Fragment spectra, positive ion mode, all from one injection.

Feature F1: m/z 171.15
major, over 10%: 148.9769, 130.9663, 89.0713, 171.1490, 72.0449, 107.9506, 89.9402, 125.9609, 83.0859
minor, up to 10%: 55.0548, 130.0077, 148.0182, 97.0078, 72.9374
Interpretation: Small ions: 89.0713 C3H9N2O+, 83.0859 C6H11+, 72.0449 C3H6NO+, 55.0548 C4H7+. No formula scored well. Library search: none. tR 166 s.

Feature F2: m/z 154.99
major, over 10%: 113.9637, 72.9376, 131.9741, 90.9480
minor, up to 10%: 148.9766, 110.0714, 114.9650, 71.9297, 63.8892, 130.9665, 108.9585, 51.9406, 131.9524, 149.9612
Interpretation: Likely inorganic or metal-containing ion. tR 166 s.

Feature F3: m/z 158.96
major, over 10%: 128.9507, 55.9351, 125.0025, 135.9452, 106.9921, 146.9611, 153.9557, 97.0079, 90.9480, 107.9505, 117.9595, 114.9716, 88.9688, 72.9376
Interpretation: Likely inorganic or metal-containing ion. tR 168 s.

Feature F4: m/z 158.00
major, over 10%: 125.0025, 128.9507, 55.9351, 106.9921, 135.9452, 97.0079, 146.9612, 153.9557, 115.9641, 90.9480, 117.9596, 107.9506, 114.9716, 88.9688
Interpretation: Likely inorganic or metal-containing ion. tR 168 s.

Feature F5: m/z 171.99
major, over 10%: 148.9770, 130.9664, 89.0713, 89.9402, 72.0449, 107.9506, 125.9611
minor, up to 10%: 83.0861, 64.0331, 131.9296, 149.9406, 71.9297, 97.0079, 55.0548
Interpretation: Likely inorganic or metal-containing ion. tR 168 s.

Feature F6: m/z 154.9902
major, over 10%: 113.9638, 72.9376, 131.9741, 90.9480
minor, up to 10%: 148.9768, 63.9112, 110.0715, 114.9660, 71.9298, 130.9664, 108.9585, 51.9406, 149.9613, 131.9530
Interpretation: Likely inorganic or metal-containing ion. tR 169 s.

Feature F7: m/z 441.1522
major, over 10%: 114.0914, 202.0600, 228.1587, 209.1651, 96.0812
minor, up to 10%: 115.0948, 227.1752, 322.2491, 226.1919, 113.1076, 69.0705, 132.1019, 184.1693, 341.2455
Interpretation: Small ions: 114.0914 C6H12NO+, 96.0812 C6H10N+. No formula scored well. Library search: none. tR 169 s.

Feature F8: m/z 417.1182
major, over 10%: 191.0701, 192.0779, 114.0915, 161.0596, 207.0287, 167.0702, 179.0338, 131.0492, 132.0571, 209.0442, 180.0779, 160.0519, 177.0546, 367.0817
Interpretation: Small ions: 114.0915 C6H12NO+. No formula scored well. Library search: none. tR 171 s.

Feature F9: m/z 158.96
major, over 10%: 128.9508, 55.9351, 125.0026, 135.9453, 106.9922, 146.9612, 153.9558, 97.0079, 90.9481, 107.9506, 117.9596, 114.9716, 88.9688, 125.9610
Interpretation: Likely inorganic or metal-containing ion. tR 172 s.

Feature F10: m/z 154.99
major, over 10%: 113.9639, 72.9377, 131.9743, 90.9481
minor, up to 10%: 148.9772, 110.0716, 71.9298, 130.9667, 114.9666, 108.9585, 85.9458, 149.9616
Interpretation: Likely inorganic or metal-containing ion. tR 173 s.

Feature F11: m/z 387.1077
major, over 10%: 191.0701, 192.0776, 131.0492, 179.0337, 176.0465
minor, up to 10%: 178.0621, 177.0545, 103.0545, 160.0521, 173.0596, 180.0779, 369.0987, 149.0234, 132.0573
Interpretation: Small ions: 103.0545 C8H7+. No formula scored well. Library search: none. tR 173 s.

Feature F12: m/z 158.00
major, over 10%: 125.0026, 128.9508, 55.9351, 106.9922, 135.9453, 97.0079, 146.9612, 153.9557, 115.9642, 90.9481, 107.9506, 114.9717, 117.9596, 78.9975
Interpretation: Likely inorganic or metal-containing ion. tR 173 s.

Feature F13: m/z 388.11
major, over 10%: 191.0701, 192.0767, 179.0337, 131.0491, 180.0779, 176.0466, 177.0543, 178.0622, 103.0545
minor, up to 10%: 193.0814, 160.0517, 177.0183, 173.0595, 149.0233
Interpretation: Small ions: 103.0545 C8H7+. No formula scored well. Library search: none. tR 174 s.

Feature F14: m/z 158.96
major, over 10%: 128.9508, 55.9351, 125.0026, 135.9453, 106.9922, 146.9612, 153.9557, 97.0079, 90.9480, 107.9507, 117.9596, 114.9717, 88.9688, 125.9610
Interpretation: Likely inorganic or metal-containing ion. tR 175 s.

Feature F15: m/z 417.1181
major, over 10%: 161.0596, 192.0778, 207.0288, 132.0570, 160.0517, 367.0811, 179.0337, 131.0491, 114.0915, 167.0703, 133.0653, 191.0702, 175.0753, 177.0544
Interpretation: Small ions: 114.0915 C6H12NO+. No formula scored well. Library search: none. tR 175 s.

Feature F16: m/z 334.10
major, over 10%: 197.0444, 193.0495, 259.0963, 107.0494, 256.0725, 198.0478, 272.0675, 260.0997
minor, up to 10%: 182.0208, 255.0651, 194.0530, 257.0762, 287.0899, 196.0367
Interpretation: Tentatively COc1cc2c(c(OC)c1O)C(=O)C(O)C(c1ccc(O)cc1)O2 or a related isomer (C17H16O7, [M+H]+). What was isolated is the M+1 isotope of that ion. tR 176 s.

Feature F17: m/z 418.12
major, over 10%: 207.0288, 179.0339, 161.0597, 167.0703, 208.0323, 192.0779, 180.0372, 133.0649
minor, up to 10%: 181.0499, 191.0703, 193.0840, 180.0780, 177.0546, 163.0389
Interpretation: No formula scored well. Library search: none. tR 177 s.

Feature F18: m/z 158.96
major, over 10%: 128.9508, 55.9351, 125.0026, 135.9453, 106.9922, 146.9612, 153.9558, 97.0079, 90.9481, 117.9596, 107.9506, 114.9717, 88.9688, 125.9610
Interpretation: Likely inorganic or metal-containing ion. tR 178 s.

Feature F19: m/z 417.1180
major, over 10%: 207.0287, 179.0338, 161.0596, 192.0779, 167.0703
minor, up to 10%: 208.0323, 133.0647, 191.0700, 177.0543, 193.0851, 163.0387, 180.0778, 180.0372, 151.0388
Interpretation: No formula scored well. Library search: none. tR 179 s.

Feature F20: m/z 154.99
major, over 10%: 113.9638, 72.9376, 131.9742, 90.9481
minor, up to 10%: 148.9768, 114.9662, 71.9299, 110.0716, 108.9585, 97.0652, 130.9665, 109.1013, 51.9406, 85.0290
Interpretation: Likely inorganic or metal-containing ion. tR 179 s.

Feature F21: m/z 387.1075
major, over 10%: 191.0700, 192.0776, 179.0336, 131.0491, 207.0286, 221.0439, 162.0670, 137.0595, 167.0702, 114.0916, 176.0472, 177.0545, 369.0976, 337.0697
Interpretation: Small ions: 114.0916 C6H12NO+. No formula scored well. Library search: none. tR 180 s.

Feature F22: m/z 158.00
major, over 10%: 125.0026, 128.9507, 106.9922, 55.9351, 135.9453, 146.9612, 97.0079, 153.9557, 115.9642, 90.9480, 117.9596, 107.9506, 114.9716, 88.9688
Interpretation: Likely inorganic or metal-containing ion. tR 181 s.

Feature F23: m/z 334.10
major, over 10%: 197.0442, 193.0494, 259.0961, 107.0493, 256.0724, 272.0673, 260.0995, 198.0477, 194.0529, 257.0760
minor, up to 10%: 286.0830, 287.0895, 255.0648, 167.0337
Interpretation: Tentatively COc1cc2c(c(OC)c1O)C(=O)C(O)C(c1ccc(O)cc1)O2 or a related isomer (C17H16O7, [M+H]+). What was isolated is the M+1 isotope of that ion. tR 181 s.

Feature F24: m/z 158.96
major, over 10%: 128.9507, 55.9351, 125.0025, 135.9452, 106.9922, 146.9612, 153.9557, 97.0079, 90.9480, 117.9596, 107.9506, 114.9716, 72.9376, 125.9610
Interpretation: Likely inorganic or metal-containing ion. tR 182 s.

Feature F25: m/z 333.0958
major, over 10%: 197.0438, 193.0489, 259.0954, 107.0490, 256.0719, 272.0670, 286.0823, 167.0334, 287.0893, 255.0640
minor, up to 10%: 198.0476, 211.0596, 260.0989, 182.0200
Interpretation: Small ions: 107.0490 C7H7O+. No formula scored well. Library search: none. tR 183 s.

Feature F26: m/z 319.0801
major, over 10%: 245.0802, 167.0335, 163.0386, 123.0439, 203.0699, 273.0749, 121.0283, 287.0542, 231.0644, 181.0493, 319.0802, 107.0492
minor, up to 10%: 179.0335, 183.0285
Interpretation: Small ions: 123.0439 C7H7O2+, 107.0492 C7H7O+. No formula scored well. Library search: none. tR 184 s.

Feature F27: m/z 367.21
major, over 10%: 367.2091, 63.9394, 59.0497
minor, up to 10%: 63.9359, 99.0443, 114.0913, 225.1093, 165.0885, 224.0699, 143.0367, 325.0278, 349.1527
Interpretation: Small ions: 114.0913 C6H12NO+, 99.0443 C5H7O2+, 59.0497 C3H7O+. No formula scored well. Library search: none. tR 185 s.

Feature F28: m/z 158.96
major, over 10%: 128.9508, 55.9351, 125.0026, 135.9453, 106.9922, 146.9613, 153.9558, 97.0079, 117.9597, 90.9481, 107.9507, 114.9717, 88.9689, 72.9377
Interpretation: Likely inorganic or metal-containing ion. tR 186 s.

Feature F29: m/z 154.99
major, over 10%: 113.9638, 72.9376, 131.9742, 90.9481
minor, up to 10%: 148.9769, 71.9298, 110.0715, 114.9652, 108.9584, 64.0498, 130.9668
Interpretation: Likely inorganic or metal-containing ion. tR 187 s.

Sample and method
Sample origin: Euphorbiaceae
MS platform: Q-Exactive Plus
Preparation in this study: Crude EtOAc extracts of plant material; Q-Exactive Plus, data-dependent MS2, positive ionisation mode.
Material: plant crude extract
Setting: New Caledonia
Extract: ethyl acetate
Method: Q-Exactive Plus, ddMS2, positive mode
Title: New Caledonian Euphorbiaceae part1
MassIVE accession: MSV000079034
